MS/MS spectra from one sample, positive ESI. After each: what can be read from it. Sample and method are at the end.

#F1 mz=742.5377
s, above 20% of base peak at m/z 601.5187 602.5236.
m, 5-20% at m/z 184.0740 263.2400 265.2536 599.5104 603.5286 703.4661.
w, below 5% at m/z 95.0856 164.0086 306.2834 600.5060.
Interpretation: Ion formula C41H77NO8P+; adduct and structure open. It comes off at 8.1 min.

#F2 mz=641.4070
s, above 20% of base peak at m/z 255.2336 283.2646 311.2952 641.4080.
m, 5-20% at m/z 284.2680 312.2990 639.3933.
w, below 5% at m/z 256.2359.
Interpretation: Candidate ion formulas, none certain: C38H57O8+ (score 0.28, explains 65%). It comes off at 8.3 min.

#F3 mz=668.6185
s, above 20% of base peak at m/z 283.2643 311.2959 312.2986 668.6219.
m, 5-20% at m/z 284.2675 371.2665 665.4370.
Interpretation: Best ion formula, uncertain: C41H82NO5+. It comes off at 8.4 min.
Fragment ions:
  283.2643: C18H35O2+
  311.2959: C20H39O2+
  668.6219: precursor

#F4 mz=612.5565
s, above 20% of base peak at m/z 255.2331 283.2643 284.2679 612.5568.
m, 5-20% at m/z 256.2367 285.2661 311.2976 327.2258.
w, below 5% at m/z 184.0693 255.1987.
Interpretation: Candidate ion formulas, none certain: C37H74NO5+ (score 0.53, explains 52%). Assuming C37H74NO5+: assigned ions: 283.2643 C18H35O2+, 255.2331 C16H31O2+. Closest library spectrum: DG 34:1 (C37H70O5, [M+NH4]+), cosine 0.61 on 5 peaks; too weak to name it. It comes off at 8.5 min.

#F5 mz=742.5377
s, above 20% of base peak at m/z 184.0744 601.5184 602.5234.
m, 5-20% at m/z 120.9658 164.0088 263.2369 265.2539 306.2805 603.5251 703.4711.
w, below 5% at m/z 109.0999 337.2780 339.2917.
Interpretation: Ion formula C41H77NO8P+; adduct and structure open. It comes off at 8.7 min.

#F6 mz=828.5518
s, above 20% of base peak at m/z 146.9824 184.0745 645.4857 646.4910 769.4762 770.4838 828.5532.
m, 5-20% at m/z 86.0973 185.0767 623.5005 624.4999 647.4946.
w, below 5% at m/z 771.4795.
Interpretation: Best ion formula, uncertain: C46H80NNaO8P+. It comes off at 8.8 min.
Fragment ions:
  86.0973: C5H12N+
  146.9824: C2H5NaO4P+
  828.5532: precursor

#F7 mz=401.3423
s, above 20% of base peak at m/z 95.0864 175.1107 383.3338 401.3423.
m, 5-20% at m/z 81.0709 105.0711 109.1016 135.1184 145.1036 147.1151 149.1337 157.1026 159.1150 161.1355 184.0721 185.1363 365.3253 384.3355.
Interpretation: Ion formula C27H45O2+; adduct and structure open. It comes off at 8.8 min.

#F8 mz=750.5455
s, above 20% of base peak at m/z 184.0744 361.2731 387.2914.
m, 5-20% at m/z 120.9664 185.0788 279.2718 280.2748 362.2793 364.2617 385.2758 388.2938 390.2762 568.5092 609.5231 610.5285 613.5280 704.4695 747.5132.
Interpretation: Ion formula C43H77NO7P+; adduct and structure open. It comes off at 8.9 min.

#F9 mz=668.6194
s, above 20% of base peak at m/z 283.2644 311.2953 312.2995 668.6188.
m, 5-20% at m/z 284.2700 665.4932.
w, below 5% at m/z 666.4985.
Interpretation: Best ion formula, uncertain: C41H82NO5+. It comes off at 8.9 min.
Fragment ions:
  283.2644: C18H35O2+
  311.2953: C20H39O2+
  668.6188: precursor

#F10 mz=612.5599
s, above 20% of base peak at m/z 255.2334 256.2358 283.2645 284.2689 612.5573.
m, 5-20% at m/z 329.2435.
w, below 5% at m/z 227.2016 311.2999.
Interpretation: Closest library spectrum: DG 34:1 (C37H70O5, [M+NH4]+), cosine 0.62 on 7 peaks; too weak to name it. It comes off at 8.9 min.

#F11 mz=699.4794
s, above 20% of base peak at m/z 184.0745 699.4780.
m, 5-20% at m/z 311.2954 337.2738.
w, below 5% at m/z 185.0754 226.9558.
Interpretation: A weak lead: PC 30:4, C38H68NO8P, [M+H]+. The selected precursor is its M+1 isotope peak. It comes off at 9.0 min.

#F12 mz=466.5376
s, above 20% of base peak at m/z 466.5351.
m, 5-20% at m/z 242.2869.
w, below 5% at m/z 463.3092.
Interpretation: Best ion formula, uncertain: C32H68N+. This scan alone may not settle the call. It comes off at 9.3 min.

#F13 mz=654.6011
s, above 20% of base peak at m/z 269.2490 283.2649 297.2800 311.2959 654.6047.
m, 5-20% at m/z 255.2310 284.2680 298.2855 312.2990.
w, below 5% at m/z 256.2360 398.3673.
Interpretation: Best ion formula, uncertain: C40H80NO5+. It comes off at 9.4 min.
Fragment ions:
  269.2490: C17H33O2+
  283.2649: C18H35O2+
  297.2800: C19H37O2+
  311.2959: C20H39O2+
  654.6047: precursor

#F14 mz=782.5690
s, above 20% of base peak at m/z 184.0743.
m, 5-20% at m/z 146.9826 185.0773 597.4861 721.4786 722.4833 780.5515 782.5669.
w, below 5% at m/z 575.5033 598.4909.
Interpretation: Best ion formula, uncertain: C44H81NO8P+. Likely class: Glycerophospholipids. It comes off at 9.5 min.
Fragment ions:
  184.0743: C5H15NO4P+
  597.4861: C32H70O7P+
  782.5669: precursor

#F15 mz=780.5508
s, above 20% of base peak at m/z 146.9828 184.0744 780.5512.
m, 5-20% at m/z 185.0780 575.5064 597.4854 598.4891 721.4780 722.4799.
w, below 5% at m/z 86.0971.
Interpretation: Best ion formula, uncertain: C42H80NNaO8P+. It comes off at 9.5 min.
Fragment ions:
  86.0971: C5H12N+
  146.9828: C2H5NaO4P+
  575.5064: C37H67O4+
  721.4780: C39H71NaO8P+ loss of C3H9N
  780.5512: precursor

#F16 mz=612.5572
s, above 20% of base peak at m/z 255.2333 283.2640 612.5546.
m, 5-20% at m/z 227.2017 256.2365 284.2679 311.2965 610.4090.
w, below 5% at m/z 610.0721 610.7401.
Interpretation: C37H74NO5+; most likely C37H74NO5 as [M]+. No structure assigned. This scan alone may not settle the call. It comes off at 9.5 min.
Possible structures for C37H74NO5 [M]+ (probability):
  CCCCCCCCCCCCCCCC(=O)OCC[N+](C)(CCO)CCOC(=O)CCCCCCCCCCCCC (in silico), p=0.15
  something else, p=0.85
Fragment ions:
  227.2017: C14H27O2+
  255.2333: C16H31O2+
  283.2640: C18H35O2+
  311.2965: C20H39O2+
  612.5546: precursor

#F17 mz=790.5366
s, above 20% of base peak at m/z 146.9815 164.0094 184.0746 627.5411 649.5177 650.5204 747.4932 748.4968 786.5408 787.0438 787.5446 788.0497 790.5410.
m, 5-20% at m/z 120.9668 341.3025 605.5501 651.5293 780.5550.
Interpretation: Best ion formula, uncertain: C45H77NO8P+. This scan alone may not settle the call. It comes off at 9.6 min.

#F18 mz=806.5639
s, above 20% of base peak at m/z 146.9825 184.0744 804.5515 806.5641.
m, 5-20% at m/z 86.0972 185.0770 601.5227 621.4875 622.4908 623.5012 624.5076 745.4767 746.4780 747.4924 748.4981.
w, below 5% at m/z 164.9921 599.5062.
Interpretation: Best ion formula, uncertain: C44H82NNaO8P+. This scan alone may not settle the call. It comes off at 9.6 min.
Fragment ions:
  86.0972: C5H12N+
  146.9825: C2H5NaO4P+
  164.9921: C2H7NaO5P+
  599.5062: C39H67O4+
  601.5227: C39H69O4+
  806.5641: precursor

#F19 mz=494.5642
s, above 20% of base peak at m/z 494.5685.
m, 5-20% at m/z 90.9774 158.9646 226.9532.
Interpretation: Likely inorganic or metal-containing ion. This scan alone may not settle the call. It comes off at 9.8 min.

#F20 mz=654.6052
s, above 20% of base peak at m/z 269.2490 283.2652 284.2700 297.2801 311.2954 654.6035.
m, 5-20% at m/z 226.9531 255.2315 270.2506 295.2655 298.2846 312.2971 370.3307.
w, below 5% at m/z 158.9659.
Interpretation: Best ion formula, uncertain: C40H80NO5+. It comes off at 9.9 min.
Fragment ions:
  269.2490: C17H33O2+
  283.2652: C18H35O2+
  295.2655: C19H35O2+
  297.2801: C19H37O2+
  311.2954: C20H39O2+
  654.6035: precursor

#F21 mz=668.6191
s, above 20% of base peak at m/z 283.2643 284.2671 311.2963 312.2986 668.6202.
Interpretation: Candidate ion formulas, none certain: C41H82NO5+ (score 0.77, explains 48%). Assuming C41H82NO5+: main product ions: 311.2963 C20H39O2+, 283.2643 C18H35O2+. It comes off at 9.9 min.

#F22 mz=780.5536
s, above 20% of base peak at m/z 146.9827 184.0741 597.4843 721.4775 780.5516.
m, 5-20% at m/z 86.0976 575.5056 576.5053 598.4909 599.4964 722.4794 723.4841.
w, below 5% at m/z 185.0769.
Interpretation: Best ion formula, uncertain: C42H80NNaO8P+. It comes off at 10.0 min.
Fragment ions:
  86.0976: C5H12N+
  146.9827: C2H5NaO4P+
  780.5516: precursor

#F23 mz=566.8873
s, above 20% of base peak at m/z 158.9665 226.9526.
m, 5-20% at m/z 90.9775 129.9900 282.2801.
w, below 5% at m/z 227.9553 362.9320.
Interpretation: Likely inorganic or metal-containing ion. It comes off at 10.1 min.

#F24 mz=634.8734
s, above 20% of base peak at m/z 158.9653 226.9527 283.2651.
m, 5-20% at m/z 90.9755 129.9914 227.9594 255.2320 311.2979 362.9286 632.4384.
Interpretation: Likely inorganic or metal-containing ion. It comes off at 10.2 min.

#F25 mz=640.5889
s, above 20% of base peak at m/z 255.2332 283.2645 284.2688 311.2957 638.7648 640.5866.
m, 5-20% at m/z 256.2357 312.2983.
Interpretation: Best ion formula, uncertain: C39H78NO5+. It comes off at 10.3 min.
Fragment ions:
  255.2332: C16H31O2+
  283.2645: C18H35O2+
  311.2957: C20H39O2+
  640.5866: precursor

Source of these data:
Species: Mus musculus
MS platform: impact
Preparation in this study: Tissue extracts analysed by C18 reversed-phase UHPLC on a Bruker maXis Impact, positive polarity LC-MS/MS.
Treatment: Trichomonas colonization
Material: cervix
Method: C18 RP-UHPLC positive maXis Impact
Accession: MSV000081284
